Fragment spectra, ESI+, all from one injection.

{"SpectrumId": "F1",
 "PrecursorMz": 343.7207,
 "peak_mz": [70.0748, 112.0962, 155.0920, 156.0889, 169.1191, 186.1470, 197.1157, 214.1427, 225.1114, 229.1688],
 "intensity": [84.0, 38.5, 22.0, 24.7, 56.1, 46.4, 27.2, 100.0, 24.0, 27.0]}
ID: Formula: undetermined. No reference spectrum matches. Eluted at 3.3 min.

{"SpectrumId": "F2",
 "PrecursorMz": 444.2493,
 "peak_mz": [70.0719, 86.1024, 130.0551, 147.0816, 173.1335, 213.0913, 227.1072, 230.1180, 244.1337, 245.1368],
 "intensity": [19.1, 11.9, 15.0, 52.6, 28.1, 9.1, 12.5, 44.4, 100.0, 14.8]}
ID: C19H34N5O7+; most likely C19H33N5O7 as [M+H]+. No structure assigned. A better scan would help confirm this. Eluted at 2.4 min.
Ranked candidates for C19H33N5O7 [M+H]+: CCC(C)C(NC(=O)C(N)CO)C(=O)N1CCCC1C(=O)NC(CCC(N)=O)C(=O)O (in silico): 0.09 | CC(C)CC(NC(=O)C(N)CO)C(=O)N1CCCC1C(=O)NC(CCC(N)=O)C(=O)O (in silico): 0.05 | other: 0.86

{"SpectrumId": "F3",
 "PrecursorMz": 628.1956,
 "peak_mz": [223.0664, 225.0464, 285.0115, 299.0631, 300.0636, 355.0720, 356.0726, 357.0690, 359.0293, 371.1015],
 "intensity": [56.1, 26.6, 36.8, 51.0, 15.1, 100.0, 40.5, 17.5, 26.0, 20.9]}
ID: Reads as siloxane background ion. Eluted at 7.6 min.

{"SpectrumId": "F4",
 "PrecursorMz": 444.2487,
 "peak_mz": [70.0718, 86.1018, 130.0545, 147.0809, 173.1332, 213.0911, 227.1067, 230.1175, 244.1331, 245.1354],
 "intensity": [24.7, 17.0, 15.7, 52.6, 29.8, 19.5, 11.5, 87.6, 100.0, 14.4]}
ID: C19H34N5O7+; most likely C19H33N5O7 as [M+H]+. No structure assigned. A better scan would help confirm this. Eluted at 2.4 min.
Ranked candidates for C19H33N5O7 [M+H]+: CCC(C)C(NC(=O)C(N)CO)C(=O)N1CCCC1C(=O)NC(CCC(N)=O)C(=O)O (in silico): 0.11 | CC(C)CC(NC(=O)C(N)CO)C(=O)N1CCCC1C(=O)NC(CCC(N)=O)C(=O)O (in silico): 0.06 | other: 0.83

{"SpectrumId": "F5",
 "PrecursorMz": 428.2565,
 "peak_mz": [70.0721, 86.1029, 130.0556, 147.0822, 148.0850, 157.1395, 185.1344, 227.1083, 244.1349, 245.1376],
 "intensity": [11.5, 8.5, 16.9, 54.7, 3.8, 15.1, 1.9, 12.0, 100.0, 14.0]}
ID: Tentative composition C19H34N5O6+. Some main peaks are unassigned, so the spectrum may be mixed. Eluted at 2.5 min.

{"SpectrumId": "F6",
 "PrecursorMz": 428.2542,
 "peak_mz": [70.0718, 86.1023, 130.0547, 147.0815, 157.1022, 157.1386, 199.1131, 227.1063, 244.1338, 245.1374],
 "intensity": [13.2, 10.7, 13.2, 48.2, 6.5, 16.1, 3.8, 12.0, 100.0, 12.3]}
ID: Fragments: 227.1063 C15H15O2+, 147.0815 C10H11O+. Tentative composition C19H34N5O6+. Some main peaks are unassigned, so the spectrum may be mixed. Eluted at 2.4 min.

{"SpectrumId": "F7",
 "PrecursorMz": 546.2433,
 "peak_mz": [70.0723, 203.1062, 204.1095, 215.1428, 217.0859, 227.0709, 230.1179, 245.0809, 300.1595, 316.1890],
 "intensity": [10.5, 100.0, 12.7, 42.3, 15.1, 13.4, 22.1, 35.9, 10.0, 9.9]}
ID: C22H36N5O11+; most likely C22H35N5O11 as [M+H]+. No structure assigned. Eluted at 2.3 min.
Ranked candidates for C22H35N5O11 [M+H]+: CC(C)C(NC(=O)C(CCC(=O)O)NC(=O)C(N)CC(=O)O)C(=O)N1CCCC1C(=O)NC(CO)C(=O)O (in silico): 0.13 | CC(C)C(NC(=O)C(CC(=O)O)NC(=O)C(N)CCC(=O)O)C(=O)N1CCCC1C(=O)NC(CO)C(=O)O (in silico): 0.04 | other: 0.83

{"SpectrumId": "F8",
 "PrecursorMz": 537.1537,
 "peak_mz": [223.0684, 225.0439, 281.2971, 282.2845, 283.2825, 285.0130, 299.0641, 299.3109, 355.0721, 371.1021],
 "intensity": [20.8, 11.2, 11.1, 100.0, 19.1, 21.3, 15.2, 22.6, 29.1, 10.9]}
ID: Reads as siloxane background ion. A better scan would help confirm this. Eluted at 7.2 min.

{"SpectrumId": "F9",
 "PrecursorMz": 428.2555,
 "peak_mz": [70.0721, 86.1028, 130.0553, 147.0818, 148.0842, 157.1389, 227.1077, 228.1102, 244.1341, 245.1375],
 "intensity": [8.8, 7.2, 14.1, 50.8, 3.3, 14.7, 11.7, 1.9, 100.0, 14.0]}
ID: Fragments: 227.1077 C15H15O2+, 147.0818 C10H11O+. Tentative composition C19H34N5O6+. Some main peaks are unassigned, so the spectrum may be mixed. Eluted at 2.5 min.

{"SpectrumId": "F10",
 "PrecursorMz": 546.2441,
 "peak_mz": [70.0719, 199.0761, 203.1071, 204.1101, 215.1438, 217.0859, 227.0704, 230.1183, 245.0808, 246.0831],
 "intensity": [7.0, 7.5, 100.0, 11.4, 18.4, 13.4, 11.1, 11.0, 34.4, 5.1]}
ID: Fragment formulas: 215.1438 C15H19O+, 203.1071 C13H15O2+. C22H36N5O11+; most likely C22H35N5O11 as [M+H]+. No structure assigned. Eluted at 2.4 min.
Ranked candidates for C22H35N5O11 [M+H]+: CC(C)C(NC(=O)C(CCC(=O)O)NC(=O)C(N)CC(=O)O)C(=O)N1CCCC1C(=O)NC(CO)C(=O)O (in silico): 0.13 | CC(C)C(NC(=O)C(CC(=O)O)NC(=O)C(N)CCC(=O)O)C(=O)N1CCCC1C(=O)NC(CO)C(=O)O (in silico): 0.04 | other: 0.83

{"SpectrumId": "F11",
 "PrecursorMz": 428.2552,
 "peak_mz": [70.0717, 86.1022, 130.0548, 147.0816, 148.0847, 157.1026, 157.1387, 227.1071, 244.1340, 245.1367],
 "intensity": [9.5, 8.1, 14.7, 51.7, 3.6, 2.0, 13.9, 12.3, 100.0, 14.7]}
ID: Tentative composition C19H34N5O6+. Some main peaks are unassigned, so the spectrum may be mixed. Eluted at 2.5 min.

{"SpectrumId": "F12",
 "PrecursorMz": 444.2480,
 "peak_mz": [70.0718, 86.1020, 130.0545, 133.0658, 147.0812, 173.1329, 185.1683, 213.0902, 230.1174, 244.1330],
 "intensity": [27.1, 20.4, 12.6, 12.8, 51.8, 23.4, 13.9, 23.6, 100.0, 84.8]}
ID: C19H34N5O7+; most likely C19H33N5O7 as [M+H]+. No structure assigned. A better scan would help confirm this. Eluted at 2.2 min.
Ranked candidates for C19H33N5O7 [M+H]+: CCC(C)C(NC(=O)C(N)CO)C(=O)N1CCCC1C(=O)NC(CCC(N)=O)C(=O)O (in silico): 0.10 | CC(C)CC(NC(=O)C(N)CO)C(=O)N1CCCC1C(=O)NC(CCC(N)=O)C(=O)O (in silico): 0.05 | other: 0.85

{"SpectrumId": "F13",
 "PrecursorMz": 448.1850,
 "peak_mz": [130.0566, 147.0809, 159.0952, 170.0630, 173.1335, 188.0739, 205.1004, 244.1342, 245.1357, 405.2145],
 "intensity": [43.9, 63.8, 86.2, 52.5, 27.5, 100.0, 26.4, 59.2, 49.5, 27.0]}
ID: Fragments: 244.1342 C15H18NO2+, 205.1004 C16H13+, 173.1335 C13H17+, 147.0809 C10H11O+. Tentative composition C20H26N5O7+. Eluted at 2.1 min.

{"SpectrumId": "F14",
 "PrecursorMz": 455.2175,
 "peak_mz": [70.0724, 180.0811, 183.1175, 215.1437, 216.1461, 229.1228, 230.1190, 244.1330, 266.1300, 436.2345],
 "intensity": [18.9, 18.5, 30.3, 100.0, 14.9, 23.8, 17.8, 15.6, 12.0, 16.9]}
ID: Tentative composition C20H31N4O8+. This spectrum alone may not be enough to confirm it. Eluted at 2.4 min.

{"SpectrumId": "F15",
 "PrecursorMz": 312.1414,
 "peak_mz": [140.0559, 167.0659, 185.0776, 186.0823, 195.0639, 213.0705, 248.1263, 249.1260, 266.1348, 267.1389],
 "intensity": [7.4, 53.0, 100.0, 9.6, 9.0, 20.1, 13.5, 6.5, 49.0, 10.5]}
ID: Neutral losses: CH2O2 to 266.1348, CH2O2 + H2O to 248.1263. Formula: undetermined. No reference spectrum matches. Eluted at 5.0 min.

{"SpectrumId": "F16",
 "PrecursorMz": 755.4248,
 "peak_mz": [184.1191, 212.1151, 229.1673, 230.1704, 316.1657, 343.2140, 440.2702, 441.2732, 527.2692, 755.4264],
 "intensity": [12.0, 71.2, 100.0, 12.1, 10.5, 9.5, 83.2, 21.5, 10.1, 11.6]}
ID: Ranked ion formulas (unconfirmed): C40H59N4O10+, score 0.11. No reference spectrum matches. Eluted at 3.3 min.

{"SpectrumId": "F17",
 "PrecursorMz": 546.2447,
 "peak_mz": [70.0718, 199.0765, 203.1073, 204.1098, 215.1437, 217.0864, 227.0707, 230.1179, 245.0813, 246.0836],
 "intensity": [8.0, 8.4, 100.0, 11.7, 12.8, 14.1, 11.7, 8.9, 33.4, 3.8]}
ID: Fragment formulas: 217.0864 C13H13O3+, 215.1437 C15H19O+, 203.1073 C13H15O2+. C22H36N5O11+; most likely C22H35N5O11 as [M+H]+. No structure assigned. Eluted at 2.4 min.
Ranked candidates for C22H35N5O11 [M+H]+: CC(C)C(NC(=O)C(CCC(=O)O)NC(=O)C(N)CC(=O)O)C(=O)N1CCCC1C(=O)NC(CO)C(=O)O (in silico): 0.13 | CC(C)C(NC(=O)C(CC(=O)O)NC(=O)C(N)CCC(=O)O)C(=O)N1CCCC1C(=O)NC(CO)C(=O)O (in silico): 0.04 | other: 0.83

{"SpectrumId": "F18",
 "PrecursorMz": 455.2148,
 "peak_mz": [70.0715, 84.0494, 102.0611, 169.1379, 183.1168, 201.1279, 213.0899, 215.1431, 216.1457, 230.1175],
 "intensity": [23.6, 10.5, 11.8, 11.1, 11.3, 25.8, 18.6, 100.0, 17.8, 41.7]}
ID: Tentative composition C20H31N4O8+. This spectrum alone may not be enough to confirm it. Eluted at 2.1 min.

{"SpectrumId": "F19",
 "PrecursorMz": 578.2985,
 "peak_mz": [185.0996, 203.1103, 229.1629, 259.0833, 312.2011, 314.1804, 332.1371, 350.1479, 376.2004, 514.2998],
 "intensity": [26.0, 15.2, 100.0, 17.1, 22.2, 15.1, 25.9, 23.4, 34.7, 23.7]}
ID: Tentative composition C24H44N5O11+. Another ion of the same compound would help confirm this. Eluted at 2.8 min.

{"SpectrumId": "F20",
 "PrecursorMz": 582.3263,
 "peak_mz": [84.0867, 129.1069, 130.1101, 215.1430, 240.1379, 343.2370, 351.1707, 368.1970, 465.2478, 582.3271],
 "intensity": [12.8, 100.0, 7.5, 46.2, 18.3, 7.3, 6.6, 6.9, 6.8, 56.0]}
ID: Peaks explained: 368.1970 C16H26N5O5+, 240.1379 C16H18NO+, 215.1430 C15H19O+. C26H44N7O8+; most likely C26H43N7O8 as [M+H]+. No structure assigned. Eluted at 2.3 min.

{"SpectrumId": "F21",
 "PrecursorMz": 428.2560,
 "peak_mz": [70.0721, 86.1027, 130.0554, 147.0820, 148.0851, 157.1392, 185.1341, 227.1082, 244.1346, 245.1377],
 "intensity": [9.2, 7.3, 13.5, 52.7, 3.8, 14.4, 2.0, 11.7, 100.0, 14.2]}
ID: Tentative composition C19H34N5O6+. Some main peaks are unassigned, so the spectrum may be mixed. Eluted at 2.5 min.

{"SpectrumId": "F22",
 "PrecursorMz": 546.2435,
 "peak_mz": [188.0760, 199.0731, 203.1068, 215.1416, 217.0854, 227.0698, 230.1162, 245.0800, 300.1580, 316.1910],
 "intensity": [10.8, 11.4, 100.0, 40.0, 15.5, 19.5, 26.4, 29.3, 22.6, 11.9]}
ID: C22H36N5O11+; most likely C22H35N5O11 as [M+H]+. No structure assigned. Eluted at 2.2 min.
Ranked candidates for C22H35N5O11 [M+H]+: CC(C)C(NC(=O)C(CCC(=O)O)NC(=O)C(N)CC(=O)O)C(=O)N1CCCC1C(=O)NC(CO)C(=O)O (in silico): 0.13 | CC(C)C(NC(=O)C(CC(=O)O)NC(=O)C(N)CCC(=O)O)C(=O)N1CCCC1C(=O)NC(CO)C(=O)O (in silico): 0.04 | other: 0.83

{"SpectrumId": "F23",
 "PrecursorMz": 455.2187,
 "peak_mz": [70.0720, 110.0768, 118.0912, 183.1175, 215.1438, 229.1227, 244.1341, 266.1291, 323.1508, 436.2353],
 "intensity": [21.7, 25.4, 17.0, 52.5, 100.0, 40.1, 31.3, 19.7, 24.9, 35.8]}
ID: Tentative composition C20H31N4O8+. This spectrum alone may not be enough to confirm it. Eluted at 2.5 min.

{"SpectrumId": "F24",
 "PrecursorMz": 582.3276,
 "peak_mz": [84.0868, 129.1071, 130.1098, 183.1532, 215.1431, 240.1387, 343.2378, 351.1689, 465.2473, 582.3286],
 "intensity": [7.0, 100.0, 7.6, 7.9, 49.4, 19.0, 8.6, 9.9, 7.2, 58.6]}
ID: C26H44N7O8+; most likely C26H43N7O8 as [M+H]+. No structure assigned. Eluted at 2.4 min.

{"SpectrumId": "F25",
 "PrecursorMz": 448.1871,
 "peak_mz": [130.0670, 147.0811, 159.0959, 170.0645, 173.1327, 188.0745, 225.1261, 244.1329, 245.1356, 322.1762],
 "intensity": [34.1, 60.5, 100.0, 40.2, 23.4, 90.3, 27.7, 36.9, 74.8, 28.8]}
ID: Tentative composition C20H26N5O7+. Eluted at 2.1 min.

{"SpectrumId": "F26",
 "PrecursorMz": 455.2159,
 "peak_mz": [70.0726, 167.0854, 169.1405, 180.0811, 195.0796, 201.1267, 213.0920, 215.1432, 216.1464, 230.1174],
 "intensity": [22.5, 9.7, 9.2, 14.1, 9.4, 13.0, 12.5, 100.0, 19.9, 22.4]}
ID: Tentative composition C20H31N4O8+. This spectrum alone may not be enough to confirm it. Eluted at 2.3 min.

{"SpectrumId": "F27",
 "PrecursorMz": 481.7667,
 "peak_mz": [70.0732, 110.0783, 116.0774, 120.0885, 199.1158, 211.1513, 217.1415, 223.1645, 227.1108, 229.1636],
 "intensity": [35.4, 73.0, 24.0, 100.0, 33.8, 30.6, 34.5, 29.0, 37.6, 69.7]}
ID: Formula: undetermined. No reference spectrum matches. Eluted at 3.8 min.

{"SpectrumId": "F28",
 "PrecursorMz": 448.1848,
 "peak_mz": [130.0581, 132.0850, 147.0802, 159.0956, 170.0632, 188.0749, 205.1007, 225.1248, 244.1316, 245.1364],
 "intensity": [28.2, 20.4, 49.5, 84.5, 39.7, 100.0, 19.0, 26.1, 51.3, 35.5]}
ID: C20H26N5O7+; most likely C20H25N5O7 as [M+H]+. No structure assigned. Eluted at 2.1 min.

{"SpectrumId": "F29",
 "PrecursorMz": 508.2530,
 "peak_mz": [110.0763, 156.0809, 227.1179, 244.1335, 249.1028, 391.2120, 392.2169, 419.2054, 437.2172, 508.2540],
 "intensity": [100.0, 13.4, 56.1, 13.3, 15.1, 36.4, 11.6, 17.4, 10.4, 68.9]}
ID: Tentative composition C22H34N7O7+. Another ion of the same compound would help confirm this. Eluted at 2.3 min.

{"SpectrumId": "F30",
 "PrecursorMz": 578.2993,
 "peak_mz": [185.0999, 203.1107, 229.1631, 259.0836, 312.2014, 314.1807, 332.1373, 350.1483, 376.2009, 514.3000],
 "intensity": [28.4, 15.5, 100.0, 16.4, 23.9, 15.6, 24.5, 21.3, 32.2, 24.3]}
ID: Tentative composition C24H44N5O11+. Another ion of the same compound would help confirm this. Eluted at 2.8 min.

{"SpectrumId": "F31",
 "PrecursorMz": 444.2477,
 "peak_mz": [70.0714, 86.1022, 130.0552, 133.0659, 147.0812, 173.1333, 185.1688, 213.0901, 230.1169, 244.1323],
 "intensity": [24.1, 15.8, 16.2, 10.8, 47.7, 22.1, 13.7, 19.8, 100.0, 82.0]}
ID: C19H34N5O7+; most likely C19H33N5O7 as [M+H]+. No structure assigned. A better scan would help confirm this. Eluted at 2.2 min.
Ranked candidates for C19H33N5O7 [M+H]+: CCC(C)C(NC(=O)C(N)CO)C(=O)N1CCCC1C(=O)NC(CCC(N)=O)C(=O)O (in silico): 0.11 | CC(C)CC(NC(=O)C(N)CO)C(=O)N1CCCC1C(=O)NC(CCC(N)=O)C(=O)O (in silico): 0.06 | other: 0.83

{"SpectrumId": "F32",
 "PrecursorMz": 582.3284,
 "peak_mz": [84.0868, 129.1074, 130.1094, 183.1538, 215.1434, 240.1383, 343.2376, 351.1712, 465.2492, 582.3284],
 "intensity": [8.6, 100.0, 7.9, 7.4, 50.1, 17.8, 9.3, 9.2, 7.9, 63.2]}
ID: C26H44N7O8+; most likely C26H43N7O8 as [M+H]+. No structure assigned. Eluted at 2.4 min.

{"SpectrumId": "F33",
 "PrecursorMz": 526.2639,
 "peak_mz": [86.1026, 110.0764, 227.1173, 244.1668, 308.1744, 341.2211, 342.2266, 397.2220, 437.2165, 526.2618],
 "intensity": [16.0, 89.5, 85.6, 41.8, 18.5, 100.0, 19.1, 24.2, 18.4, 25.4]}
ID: Neutral losses: C5H7NO3 to 397.2220. Tentative composition C22H36N7O8+. This spectrum alone may not be enough to confirm it. Eluted at 2.1 min.

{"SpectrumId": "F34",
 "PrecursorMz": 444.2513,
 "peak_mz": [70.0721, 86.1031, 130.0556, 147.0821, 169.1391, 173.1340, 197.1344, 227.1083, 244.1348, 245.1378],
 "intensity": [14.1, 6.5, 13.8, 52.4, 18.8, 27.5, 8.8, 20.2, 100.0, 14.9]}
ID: Tentative composition C19H34N5O7+. A better scan would help confirm this. Eluted at 2.5 min.
Ranked candidates for C19H33N5O7 [M+H]+: CCC(C)C(NC(=O)C(N)CO)C(=O)N1CCCC1C(=O)NC(CCC(N)=O)C(=O)O (in silico): 0.08 | CC(C)CC(NC(=O)C(N)CO)C(=O)N1CCCC1C(=O)NC(CCC(N)=O)C(=O)O (in silico): 0.04 | other: 0.88

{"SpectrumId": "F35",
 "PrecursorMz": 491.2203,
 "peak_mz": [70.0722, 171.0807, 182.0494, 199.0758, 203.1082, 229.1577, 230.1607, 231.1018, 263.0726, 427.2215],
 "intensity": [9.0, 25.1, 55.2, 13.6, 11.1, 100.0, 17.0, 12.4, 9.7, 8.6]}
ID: C20H35N4O8S+; most likely C20H34N4O8S as [M+H]+. No structure assigned. A better scan would help confirm this. Eluted at 2.3 min.

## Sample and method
Species: Staphylococcus aureus
Mass spectrometer: maXis
Preparation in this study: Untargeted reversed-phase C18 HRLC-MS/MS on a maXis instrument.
Medium: RPMI
Method: RP-C18 untargeted LC-MS/MS, maXis
Dataset: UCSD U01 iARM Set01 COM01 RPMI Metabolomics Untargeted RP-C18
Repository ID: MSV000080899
